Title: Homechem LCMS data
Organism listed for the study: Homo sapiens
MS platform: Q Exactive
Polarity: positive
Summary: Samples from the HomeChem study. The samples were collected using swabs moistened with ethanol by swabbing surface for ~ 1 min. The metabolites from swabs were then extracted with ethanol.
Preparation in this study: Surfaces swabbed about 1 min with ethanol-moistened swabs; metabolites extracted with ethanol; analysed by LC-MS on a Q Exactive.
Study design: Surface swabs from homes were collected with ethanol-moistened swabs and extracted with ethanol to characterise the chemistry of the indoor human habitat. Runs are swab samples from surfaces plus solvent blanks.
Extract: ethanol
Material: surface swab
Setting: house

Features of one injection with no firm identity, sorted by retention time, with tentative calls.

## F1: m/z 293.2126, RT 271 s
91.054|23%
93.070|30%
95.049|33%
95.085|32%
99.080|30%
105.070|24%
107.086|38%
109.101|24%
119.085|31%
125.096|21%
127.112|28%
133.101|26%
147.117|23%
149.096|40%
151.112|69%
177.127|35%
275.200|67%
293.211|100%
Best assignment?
Tentatively the lipid FA 18:4;O (C18H28O3, [M+H]+).

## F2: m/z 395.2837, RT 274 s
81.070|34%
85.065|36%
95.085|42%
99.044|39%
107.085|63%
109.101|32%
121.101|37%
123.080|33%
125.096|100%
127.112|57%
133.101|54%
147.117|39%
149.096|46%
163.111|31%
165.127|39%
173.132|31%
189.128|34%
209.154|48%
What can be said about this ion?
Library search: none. Formula: undetermined. Small ions: 165.127 C11H17O+, 149.096 C10H13O+, 133.101 C10H13+, 127.112 C8H15O+, 125.096 C8H13O+, 107.085 C8H11+, 99.044 C5H7O2+, 95.085 C7H11+.

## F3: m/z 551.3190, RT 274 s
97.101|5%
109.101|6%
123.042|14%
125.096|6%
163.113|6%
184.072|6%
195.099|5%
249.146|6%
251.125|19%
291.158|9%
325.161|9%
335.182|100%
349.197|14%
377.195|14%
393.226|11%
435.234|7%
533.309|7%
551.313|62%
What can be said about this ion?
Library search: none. Formula: undetermined. Small ions: 125.096 C8H13O+, 109.101 C8H13+, 97.101 C7H13+.

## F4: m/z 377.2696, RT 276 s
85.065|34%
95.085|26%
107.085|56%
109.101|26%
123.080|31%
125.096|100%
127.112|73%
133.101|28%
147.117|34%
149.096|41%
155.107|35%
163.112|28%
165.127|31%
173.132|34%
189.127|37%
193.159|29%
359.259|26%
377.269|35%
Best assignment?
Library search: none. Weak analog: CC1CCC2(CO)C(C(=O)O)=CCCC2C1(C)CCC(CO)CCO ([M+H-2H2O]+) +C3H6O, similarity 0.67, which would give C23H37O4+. Ranked ion formulas (unconfirmed): C23H37O4+, score 0.89. Precursor loses H2O to 359.259. Small ions: 173.132 C13H17+, 155.107 C9H15O2+, 149.096 C10H13O+, 147.117 C11H15+, 127.112 C8H15O+, 125.096 C8H13O+, 107.085 C8H11+, 85.065 C5H9O+.

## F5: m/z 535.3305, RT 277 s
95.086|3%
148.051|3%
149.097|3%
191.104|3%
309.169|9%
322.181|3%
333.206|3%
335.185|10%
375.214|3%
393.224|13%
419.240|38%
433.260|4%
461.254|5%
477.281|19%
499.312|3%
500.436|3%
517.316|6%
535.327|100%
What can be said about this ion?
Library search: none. Formula: undetermined. Small ions: 149.097 C10H13O+, 95.086 C7H11+.

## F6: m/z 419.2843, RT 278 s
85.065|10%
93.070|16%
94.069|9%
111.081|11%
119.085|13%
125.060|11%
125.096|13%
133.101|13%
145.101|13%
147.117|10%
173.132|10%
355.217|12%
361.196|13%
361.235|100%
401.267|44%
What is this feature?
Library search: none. Formula: undetermined. Small ions: 173.132 C13H17+, 145.101 C11H13+, 133.101 C10H13+, 125.096 C8H13O+, 125.060 C7H9O2+, 119.085 C9H11+, 111.081 C7H11O+, 93.070 C7H9+.

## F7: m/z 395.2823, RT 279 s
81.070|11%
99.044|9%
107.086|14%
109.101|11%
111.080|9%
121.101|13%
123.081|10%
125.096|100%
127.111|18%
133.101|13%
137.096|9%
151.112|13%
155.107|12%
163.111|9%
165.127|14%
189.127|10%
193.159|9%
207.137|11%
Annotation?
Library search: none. Ranked ion formulas (unconfirmed): C20H43O5S+, score 0.58. Top candidate: [M+H]+ of C20H42O5S. Small ions: 165.127 C11H17O+, 155.107 C9H15O2+, 151.112 C10H15O+, 133.101 C10H13+, 125.096 C8H13O+, 121.101 C9H13+, 109.101 C8H13+, 107.086 C8H11+.

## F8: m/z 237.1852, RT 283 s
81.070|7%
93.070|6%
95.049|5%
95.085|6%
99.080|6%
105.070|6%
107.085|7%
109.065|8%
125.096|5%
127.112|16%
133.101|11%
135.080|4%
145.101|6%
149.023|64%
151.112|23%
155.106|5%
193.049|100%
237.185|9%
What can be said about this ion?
Likely formula C15H24O2 ([M+H]+, ion C15H25O2+). Much of the strong signal is not assigned to this ion.

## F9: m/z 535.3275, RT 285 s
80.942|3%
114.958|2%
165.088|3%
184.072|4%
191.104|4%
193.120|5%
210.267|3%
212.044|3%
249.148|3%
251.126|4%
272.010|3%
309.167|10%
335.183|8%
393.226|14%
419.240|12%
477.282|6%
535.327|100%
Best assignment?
Best ion formula, uncertain: C30H47O8+. This scan alone may not settle the call.

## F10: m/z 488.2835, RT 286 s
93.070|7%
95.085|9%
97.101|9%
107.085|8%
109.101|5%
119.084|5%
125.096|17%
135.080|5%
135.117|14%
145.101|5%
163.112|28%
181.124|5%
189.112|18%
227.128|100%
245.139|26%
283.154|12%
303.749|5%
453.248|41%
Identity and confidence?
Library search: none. Ranked ion formulas (unconfirmed): C24H42NO9+, score 0.21. Small ions: 163.112 C11H15O+, 135.117 C10H15+, 125.096 C8H13O+, 107.085 C8H11+, 97.101 C7H13+, 95.085 C7H11+, 93.070 C7H9+.

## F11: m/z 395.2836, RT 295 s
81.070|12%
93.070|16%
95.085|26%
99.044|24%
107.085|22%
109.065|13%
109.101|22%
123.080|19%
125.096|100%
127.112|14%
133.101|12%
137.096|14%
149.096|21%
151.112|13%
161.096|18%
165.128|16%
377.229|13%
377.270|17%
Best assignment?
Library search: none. Formula: undetermined. Small ions: 149.096 C10H13O+, 125.096 C8H13O+, 123.080 C8H11O+, 109.101 C8H13+, 107.085 C8H11+, 99.044 C5H7O2+, 95.085 C7H11+, 93.070 C7H9+.

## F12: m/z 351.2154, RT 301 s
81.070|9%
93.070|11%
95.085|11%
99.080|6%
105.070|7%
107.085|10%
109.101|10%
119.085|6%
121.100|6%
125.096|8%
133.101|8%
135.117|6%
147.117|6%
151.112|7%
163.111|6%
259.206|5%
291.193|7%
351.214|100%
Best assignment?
Best ion formula, uncertain: C18H32NaO5+.

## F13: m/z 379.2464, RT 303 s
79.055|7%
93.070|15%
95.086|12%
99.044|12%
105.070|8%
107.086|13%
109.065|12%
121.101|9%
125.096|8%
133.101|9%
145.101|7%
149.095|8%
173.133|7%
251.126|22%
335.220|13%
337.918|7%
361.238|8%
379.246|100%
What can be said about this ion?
The ion is C22H35O5+. This scan alone may not settle the call.

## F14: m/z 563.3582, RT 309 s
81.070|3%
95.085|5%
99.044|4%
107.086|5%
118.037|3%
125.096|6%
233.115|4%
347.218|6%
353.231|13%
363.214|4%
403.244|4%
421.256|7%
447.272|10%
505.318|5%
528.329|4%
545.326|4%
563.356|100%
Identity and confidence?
Best ion formula, uncertain: C32H51O8+. This scan alone may not settle the call.

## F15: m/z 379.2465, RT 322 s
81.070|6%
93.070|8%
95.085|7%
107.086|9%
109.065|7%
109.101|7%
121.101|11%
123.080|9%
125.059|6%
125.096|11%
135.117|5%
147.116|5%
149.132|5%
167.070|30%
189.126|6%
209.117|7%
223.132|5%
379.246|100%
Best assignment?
Best ion formula, uncertain: C22H35O5+. This scan alone may not settle the call.

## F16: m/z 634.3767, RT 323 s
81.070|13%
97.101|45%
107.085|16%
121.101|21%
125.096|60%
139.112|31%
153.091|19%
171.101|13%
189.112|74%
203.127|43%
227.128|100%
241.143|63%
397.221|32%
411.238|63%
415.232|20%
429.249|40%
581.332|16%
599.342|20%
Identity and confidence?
Fragment formulas: 411.238 C22H35O7+, 241.143 C13H21O4+, 227.128 C12H19O4+, 189.112 C9H17O4+. Best ion formula, uncertain: C31H56NO12+.

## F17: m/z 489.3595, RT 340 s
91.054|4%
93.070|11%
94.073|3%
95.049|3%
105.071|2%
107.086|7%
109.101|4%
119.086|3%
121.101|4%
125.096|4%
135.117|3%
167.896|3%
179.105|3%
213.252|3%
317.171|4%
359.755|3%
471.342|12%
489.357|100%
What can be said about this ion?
Best ion formula, uncertain: C30H49O5+. This scan alone may not settle the call.
Chance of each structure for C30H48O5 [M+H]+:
- Asiatic Acid, CC1CCC2(C(=O)O)CCC3(C)C(=CCC4C5(C)CC(O)C(O)C(C)(CO)C5CCC43C)C2C1C, p=9%
- bayogenin, CC1(C)CCC2(C(=O)O)CCC3(C)C(=CCC4C5(C)CC(O)C(O)C(C)(CO)C5CCC43C)C2C1, p=4%
- something else, p=87%

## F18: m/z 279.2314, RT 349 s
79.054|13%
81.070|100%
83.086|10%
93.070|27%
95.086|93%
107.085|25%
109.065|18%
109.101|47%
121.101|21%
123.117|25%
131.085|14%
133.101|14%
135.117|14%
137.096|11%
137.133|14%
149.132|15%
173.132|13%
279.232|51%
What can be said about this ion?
Assigned ions: 95.086 C7H11+, 81.070 C6H9+. Likely the lipid FA 18:3 (C18H30O2, [M+H]+).

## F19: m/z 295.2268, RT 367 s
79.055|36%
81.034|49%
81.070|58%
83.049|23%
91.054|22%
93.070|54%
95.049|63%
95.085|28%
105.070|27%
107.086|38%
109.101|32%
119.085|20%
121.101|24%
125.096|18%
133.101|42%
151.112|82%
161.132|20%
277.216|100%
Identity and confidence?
Likely formula C18H30O3 ([M+H]+, ion C18H31O3+). Likely class: Fatty Acyls.

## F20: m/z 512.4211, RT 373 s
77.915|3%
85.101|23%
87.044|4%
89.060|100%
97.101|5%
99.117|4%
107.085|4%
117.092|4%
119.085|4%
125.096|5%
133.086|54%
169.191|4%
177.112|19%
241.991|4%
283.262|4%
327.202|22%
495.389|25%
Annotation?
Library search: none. Formula: undetermined. Small ions: 133.086 C6H13O3+, 89.060 C4H9O2+, 85.101 C6H13+. Often a marker: 133.086 (polyethylene glycol unit), 89.060 (polyethylene glycol unit); isomers are possible.

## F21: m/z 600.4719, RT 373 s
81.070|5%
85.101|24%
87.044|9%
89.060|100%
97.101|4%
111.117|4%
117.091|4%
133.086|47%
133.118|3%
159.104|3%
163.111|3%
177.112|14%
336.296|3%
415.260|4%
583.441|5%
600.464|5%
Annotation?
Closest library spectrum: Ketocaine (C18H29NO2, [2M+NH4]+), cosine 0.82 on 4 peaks; too weak to name it. Formula: undetermined. Small ions: 133.086 C6H13O3+, 89.060 C4H9O2+, 87.044 C4H7O2+, 85.101 C6H13+. Often a marker: 133.086 (polyethylene glycol unit), 89.060 (polyethylene glycol unit); isomers are possible.

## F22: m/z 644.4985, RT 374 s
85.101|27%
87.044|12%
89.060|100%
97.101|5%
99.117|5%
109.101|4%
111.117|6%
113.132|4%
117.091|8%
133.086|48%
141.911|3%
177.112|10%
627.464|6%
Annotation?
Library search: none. Formula: undetermined. Small ions: 133.086 C6H13O3+, 117.091 C6H13O2+, 111.117 C8H15+, 99.117 C7H15+, 97.101 C7H13+, 89.060 C4H9O2+, 87.044 C4H7O2+, 85.101 C6H13+. Often a marker: 133.086 (polyethylene glycol unit), 89.060 (polyethylene glycol unit); isomers are possible.

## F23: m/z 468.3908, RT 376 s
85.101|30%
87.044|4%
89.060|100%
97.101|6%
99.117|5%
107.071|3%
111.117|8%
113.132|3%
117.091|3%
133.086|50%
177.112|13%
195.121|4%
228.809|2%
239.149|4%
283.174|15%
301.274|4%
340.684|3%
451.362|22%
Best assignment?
Likely formula C24H50O7 ([M+NH4]+, ion C24H54NO7+). Likely class: Organooxygen compounds.
Chance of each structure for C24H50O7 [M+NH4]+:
- Hexaethylene glycol monododecyl ether, CCCCCCCCCCCCOCCOCCOCCOCCOCCOCCO, p=38%
- CCCCCCCCCCC(C)OCCOCCOCCOCCOCCOCCO (in silico), p=5%
- something else, p=57%

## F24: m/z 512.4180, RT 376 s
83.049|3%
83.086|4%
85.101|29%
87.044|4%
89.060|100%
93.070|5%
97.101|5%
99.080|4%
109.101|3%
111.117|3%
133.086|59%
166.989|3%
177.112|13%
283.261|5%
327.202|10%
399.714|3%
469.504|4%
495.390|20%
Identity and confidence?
Main product ions: 133.086 C6H13O3+, 89.060 C4H9O2+. Tentatively Dodecylheptaglycol, CCCCCCCCCCCCOCCOCCOCCOCCOCCOCCOCCO or a related isomer (C26H54O8, [M+NH4]+). Likely class: Organooxygen compounds.
Chance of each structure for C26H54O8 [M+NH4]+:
- Dodecylheptaglycol, CCCCCCCCCCCCOCCOCCOCCOCCOCCOCCOCCO, p=69%
- something else, p=31%

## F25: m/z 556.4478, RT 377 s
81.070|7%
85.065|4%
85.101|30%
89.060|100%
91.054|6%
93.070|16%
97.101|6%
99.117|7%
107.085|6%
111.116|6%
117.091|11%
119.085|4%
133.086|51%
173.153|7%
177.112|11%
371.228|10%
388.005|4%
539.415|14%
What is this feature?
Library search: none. Formula: undetermined. Small ions: 133.086 C6H13O3+, 117.091 C6H13O2+, 99.117 C7H15+, 93.070 C7H9+, 91.054 C7H7+, 89.060 C4H9O2+, 85.101 C6H13+, 81.070 C6H9+. Often a marker: 133.086 (polyethylene glycol unit), 89.060 (polyethylene glycol unit); isomers are possible.
